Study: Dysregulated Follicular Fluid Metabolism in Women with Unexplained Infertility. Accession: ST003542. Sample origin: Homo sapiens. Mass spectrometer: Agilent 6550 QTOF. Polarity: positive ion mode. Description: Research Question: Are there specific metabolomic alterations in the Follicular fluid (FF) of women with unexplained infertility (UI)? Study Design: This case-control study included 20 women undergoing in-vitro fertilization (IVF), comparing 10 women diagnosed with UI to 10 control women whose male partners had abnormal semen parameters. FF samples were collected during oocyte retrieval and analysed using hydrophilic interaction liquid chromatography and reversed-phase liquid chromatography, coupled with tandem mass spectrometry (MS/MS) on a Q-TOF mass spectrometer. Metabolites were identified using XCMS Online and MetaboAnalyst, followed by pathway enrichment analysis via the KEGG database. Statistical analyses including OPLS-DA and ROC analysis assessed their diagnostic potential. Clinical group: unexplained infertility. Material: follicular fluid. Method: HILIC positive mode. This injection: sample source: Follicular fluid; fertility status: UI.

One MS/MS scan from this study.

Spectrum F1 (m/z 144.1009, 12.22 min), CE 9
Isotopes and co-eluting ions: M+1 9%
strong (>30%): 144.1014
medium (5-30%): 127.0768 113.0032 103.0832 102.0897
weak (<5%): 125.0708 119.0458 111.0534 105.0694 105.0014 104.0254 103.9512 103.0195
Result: Ion formula probably C7H14NO2+.
